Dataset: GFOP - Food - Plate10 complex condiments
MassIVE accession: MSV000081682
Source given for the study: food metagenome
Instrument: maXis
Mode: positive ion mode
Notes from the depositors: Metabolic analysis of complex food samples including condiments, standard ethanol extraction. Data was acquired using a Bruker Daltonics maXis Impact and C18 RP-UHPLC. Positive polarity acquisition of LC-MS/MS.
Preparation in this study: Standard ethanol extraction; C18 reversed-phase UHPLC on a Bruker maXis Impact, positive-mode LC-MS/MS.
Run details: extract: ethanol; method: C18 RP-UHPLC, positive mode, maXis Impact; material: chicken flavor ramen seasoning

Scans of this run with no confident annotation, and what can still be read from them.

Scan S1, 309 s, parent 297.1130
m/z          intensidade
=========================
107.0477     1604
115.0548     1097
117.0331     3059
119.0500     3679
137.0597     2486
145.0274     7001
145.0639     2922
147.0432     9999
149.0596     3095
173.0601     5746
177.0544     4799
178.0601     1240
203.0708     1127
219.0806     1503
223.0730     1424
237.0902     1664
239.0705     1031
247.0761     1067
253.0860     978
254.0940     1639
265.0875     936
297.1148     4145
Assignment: Likely COc1cc(C=CC(=O)C=Cc2ccc(O)cc2)ccc1O (C18H16O4, [M+H]+). (p = 0.72).
Peak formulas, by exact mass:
- 297.1148 precursor
- 254.0940 C16H14O3+•
- 253.0860 C16H13O3+
- 247.0761 C17H11O2+
- 239.0705 C15H11O3+
- 237.0902 C16H13O2+
- 219.0806 C16H11O+
- 203.0708 C12H11O3+ from *C=CC(=O)C=Cc1ccc(O)c(OC)c1
- 177.0544 C10H9O3+ feruloyl acylium
- 173.0601 C11H9O2+ from *C=CC(=O)C=Cc1ccc(O)cc1
- 149.0596 C9H9O2+
- 147.0432 C9H7O2+ coumaroyl acylium
- 145.0639 C10H9O+
- 145.0274 C9H5O2+
- 137.0597 C8H9O2+
- 119.0500 C8H7O+ from *C=Cc1ccc(O)cc1
- 117.0331 C8H5O+
- 115.0548 C9H7+
Possible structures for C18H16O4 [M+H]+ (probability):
- COc1cc(C=CC(=O)C=Cc2ccc(O)cc2)ccc1O: 72%
- other: 28%

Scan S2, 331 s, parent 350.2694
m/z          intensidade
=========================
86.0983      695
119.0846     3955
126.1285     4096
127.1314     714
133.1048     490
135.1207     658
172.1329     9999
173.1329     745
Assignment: By mass alone: 173.1329 C13H17+, 172.1329 C9H18NO2+.

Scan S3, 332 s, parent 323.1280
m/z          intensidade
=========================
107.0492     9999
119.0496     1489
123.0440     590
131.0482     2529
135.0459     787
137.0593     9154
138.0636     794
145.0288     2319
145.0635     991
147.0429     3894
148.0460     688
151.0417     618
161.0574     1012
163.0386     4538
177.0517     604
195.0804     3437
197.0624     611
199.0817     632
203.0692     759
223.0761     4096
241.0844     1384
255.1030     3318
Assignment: C20H19O4+; most likely C20H18O4 as [M+H]+. No structure assigned. (p = 0.84).
Peak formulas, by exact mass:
- 223.0761 C15H11O2+
- 203.0692 C12H11O3+
- 195.0804 C14H11O+
- 163.0386 C9H7O3+
- 145.0288 C9H5O2+
- 137.0593 C8H9O2+
- 131.0482 C9H7O+
- 123.0440 C7H7O2+
- 119.0496 C8H7O+
- 107.0492 C7H7O+

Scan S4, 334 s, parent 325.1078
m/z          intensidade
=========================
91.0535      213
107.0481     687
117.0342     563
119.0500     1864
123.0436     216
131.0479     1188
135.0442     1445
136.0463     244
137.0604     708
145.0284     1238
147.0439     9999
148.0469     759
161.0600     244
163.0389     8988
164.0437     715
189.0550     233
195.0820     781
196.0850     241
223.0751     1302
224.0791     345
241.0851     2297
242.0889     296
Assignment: [M+H]+ of C19H16O5; best candidate, uncertain: O=C(C=Cc1ccc(O)cc1)CC(=O)C=Cc1ccc(O)c(O)c1. Class: Diarylheptanoids. (p = 0.52).
Peak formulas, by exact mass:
- 241.0851 C15H13O3+
- 223.0751 C15H11O2+
- 163.0389 C9H7O3+
- 147.0439 C9H7O2+
- 145.0284 C9H5O2+
- 137.0604 C8H9O2+
- 135.0442 C8H7O2+
- 119.0500 C8H7O+
- 117.0342 C8H5O+
- 107.0481 C7H7O+
Possible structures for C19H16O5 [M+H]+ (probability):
- O=C(C=Cc1ccc(O)cc1)CC(=O)C=Cc1ccc(O)c(O)c1: 52%
- O=C(C=Cc1ccccc1O)C=C(O)C=Cc1ccc(O)c(O)c1: 6%
- O=C(C=Cc1ccc(O)cc1)CC(=O)C=Cc1c(O)cccc1O: 4%
- other: 38%

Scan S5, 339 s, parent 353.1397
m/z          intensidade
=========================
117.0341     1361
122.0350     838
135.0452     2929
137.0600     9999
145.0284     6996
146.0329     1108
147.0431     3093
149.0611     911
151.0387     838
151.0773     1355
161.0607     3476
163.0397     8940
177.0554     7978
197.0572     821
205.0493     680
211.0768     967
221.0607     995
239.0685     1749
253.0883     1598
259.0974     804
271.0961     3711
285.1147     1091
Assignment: By mass alone: 137.0600 C8H9O2+, 122.0350 C5H4N3O+. Tentative formulas, best first: C14H21N6O3S+ (score 0.10, explains 92%).

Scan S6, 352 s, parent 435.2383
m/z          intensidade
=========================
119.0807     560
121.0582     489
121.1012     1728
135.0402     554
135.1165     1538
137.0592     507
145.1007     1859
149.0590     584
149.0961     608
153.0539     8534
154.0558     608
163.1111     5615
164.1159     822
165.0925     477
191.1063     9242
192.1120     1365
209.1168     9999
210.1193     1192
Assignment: By mass alone: 149.0961 C10H13O+, 145.1007 C11H13+, 135.1165 C10H15+, 121.1012 C9H13+.

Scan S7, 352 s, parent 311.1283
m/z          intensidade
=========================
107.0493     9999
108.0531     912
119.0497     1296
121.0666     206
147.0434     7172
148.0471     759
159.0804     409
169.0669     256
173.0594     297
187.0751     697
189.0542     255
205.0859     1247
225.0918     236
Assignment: [M+H]+ of C19H18O4; best candidate, uncertain: 5-hydroxy-1,7-bis(4-hydroxyphenyl)hepta-4,6-dien-3-one, O=C(C=C(O)C=Cc1ccc(O)cc1)CCc1ccc(O)cc1. Class: Diarylheptanoids. (p = 0.70).
Peak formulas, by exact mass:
- 205.0859 C12H13O3+
- 187.0751 C12H11O2+
- 159.0804 C11H11O+
- 147.0434 C9H7O2+
- 119.0497 C8H7O+
- 107.0493 C7H7O+
Possible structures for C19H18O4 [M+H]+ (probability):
- 5-hydroxy-1,7-bis(4-hydroxyphenyl)hepta-4,6-dien-3-one, O=C(C=C(O)C=Cc1ccc(O)cc1)CCc1ccc(O)cc1: 70%
- O=C1C=C(c2ccc(O)cc2)OC(CCc2ccc(O)cc2)C1: 5%
- other: 25%

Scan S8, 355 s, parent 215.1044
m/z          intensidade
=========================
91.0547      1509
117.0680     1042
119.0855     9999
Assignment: C12H16NaO2+; most likely C12H16O2 as [M+Na]+. No structure assigned. (p = 0.83).
Peak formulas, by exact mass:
- 119.0855 C9H11+
- 91.0547 C7H7+
Possible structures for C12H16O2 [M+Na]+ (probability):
- Dimethylbenzylcarbinyl acetate, CC(=O)OC(C)(C)Cc1ccccc1: 39%
- CC(=O)C(O)C(C)(C)c1ccccc1 (in silico): 3%
- other: 58%

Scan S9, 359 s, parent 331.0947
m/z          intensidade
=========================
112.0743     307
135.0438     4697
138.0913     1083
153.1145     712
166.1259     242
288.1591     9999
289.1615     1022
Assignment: Composition C19H16NaO4+; not identified further. Another ion of the same compound would help confirm this. Much of the strong signal is not assigned to this ion.

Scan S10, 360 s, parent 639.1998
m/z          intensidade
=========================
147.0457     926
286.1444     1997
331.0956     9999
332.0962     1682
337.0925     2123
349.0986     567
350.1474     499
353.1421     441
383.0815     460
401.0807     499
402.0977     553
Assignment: Likely Bisdemethoxycurcumin, O=C(C=Cc1ccc(O)cc1)CC(=O)C=Cc1ccc(O)cc1 (C19H16O4, [2M+Na]+). Class: Diarylheptanoids. Another ion of the same compound would help confirm this. (p = 0.86).
Peak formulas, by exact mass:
- 337.0925 C16H17O8+
- 331.0956 C21H15O4+

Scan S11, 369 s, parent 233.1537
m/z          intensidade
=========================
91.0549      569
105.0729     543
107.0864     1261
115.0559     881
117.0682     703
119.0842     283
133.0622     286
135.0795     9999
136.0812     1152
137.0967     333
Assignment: Ion formula probably C15H21O2+. The call may need more than this one scan. (p = 0.83).
Peak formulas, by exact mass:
- 135.0795 C9H11O+
- 107.0864 C8H11+
- 91.0549 C7H7+
Possible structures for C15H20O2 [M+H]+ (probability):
- CC(C)=CC(=O)CC(C)c1ccc(C)cc1O: 6%
- Turmeronol A, CC(C)=CC(=O)CC(C)c1ccc(C)c(O)c1: 4%
- other: 90%

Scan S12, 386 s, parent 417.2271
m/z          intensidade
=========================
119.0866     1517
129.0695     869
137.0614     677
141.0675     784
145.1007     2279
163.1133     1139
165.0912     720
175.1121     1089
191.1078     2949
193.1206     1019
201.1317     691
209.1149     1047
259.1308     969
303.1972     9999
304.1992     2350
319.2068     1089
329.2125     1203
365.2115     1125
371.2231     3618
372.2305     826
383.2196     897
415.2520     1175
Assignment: Composition C24H33O6+; not identified further.

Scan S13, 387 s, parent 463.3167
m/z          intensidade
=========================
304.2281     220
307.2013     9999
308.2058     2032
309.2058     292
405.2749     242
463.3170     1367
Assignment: Tentative formulas, best first: C26H43N2O5+ (score 0.67, explains 71%).

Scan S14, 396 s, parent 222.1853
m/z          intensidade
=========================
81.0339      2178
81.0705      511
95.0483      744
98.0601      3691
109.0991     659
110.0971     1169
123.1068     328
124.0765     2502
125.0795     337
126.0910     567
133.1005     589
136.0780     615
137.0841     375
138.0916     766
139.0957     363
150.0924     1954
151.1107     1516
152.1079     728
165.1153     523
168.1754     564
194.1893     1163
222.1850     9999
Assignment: Probably FA 10:2 amide of pyrrolidine, C14H23NO, as [M+H]+. (p = 0.82).
Peak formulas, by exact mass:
- 222.1850 precursor
- 194.1893 C13H24N+
- 168.1754 C11H22N+
- 165.1153 C10H15NO+•
- 152.1079 C9H14NO+
- 151.1107 C10H15O+
- 138.0916 C8H12NO+
- 137.0841 C8H11NO+•
- 133.1005 C10H13+
- 126.0910 C7H12NO+
- 124.0765 C7H10NO+
- 110.0971 C7H12N+
- 98.0601 C5H8NO+
- 95.0483 C6H7O+
- 81.0705 C6H9+
- 81.0339 C5H5O+

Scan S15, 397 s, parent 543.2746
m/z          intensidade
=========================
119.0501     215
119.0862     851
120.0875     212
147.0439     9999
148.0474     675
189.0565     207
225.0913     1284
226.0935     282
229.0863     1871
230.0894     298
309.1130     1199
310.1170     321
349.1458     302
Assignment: Likely Didemethoxybisabolocurcumin Ether, CC(C)=CC(=O)CC(C)C1CC(O)C(C)=CC1Oc1ccc(C=CC(O)=CC(=O)C=Cc2ccc(O)cc2)cc1 (C34H38O6, [M+H]+). Class: Diarylheptanoids. (p = 0.75).
Peak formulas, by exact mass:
- 309.1130 C19H17O4+ from *Oc1ccc(C=CC(O)=CC(=O)C=Cc2ccc(O)cc2)cc1
- 229.0863 C14H13O3+
- 225.0913 C15H13O2+
- 147.0439 C9H7O2+ coumaroyl acylium
- 119.0862 C9H11+
Possible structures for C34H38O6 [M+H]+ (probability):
- Didemethoxybisabolocurcumin Ether, CC(C)=CC(=O)CC(C)C1CC(O)C(C)=CC1Oc1ccc(C=CC(O)=CC(=O)C=Cc2ccc(O)cc2)cc1: 75%
- other: 25%

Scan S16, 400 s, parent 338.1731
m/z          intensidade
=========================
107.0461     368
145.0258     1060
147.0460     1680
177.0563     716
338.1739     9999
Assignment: Ion formula probably C19H25NNaO3+. (p = 0.74).
Peak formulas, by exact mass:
- 338.1739 precursor
- 177.0563 C13H7N+•
- 145.0258 C7H6NaO2+
- 107.0461 C5H8NaO+

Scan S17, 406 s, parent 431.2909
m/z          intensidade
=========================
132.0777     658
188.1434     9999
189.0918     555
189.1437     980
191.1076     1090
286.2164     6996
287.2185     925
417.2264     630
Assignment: Ion formula probably C25H39N2O4+. (p = 0.72).
Peak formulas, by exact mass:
- 286.2164 C19H28NO+
- 189.0918 C12H13O2+
- 188.1434 C13H18N+

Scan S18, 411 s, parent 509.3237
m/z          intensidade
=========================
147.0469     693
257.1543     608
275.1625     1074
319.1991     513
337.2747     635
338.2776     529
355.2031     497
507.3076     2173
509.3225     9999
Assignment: Ion formula probably C30H46NaO5+.

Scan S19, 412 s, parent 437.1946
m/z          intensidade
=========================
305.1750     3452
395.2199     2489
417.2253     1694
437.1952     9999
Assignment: Ion formula probably C24H30NaO6+.

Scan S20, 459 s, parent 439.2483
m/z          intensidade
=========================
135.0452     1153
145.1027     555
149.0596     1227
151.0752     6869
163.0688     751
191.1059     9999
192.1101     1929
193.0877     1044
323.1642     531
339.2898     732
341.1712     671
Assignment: Ion formula probably C27H35O5+. (p = 0.62).
Peak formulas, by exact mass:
- 323.1642 C21H23O3+
- 191.1059 C12H15O2+
- 151.0752 C9H11O2+
- 149.0596 C9H9O2+

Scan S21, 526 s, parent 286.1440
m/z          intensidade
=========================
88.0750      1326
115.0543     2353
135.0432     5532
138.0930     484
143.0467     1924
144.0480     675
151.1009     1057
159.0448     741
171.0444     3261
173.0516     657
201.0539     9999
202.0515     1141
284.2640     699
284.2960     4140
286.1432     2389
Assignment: Likely Piperine, O=C(C=CC=Cc1ccc2c(c1)OCO2)N1CCCCC1 (C17H19NO3, [M+H]+). (p = 0.90).
Peak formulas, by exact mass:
- 286.1432 precursor
- 201.0539 C12H9O3+ from *C(=O)C=CC=Cc1ccc2c(c1)OCO2
- 171.0444 C11H7O2+
- 159.0448 C10H7O2+
- 135.0432 C8H7O2+
- 115.0543 C9H7+
- 88.0750 C4H10NO+
Possible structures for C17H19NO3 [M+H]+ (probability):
- Piperine, O=C(C=CC=Cc1ccc2c(c1)OCO2)N1CCCCC1: 90%
- other: 10%

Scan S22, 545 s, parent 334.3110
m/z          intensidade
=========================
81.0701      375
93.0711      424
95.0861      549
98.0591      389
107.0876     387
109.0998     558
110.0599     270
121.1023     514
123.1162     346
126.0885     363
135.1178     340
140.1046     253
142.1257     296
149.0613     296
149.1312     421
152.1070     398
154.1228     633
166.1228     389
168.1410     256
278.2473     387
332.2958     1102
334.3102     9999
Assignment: Composition C22H40NO+; not identified further. This scan alone may not settle the call.

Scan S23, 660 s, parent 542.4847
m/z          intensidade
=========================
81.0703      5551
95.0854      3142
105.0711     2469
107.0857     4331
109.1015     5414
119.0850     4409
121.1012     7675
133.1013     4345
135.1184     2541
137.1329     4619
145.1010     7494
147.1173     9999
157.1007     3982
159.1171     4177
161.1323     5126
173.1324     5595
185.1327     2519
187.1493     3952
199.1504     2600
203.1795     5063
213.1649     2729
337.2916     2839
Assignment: By mass alone: 173.1324 C13H17+, 161.1323 C12H17+, 159.1171 C12H15+, 157.1007 C12H13+, 147.1173 C11H15+, 145.1010 C11H13+, 137.1329 C10H17+, 133.1013 C10H13+, 121.1012 C9H13+, 119.0850 C9H11+, 109.1015 C8H13+, 107.0857 C8H11+, 95.0854 C7H11+, 81.0703 C6H9+.
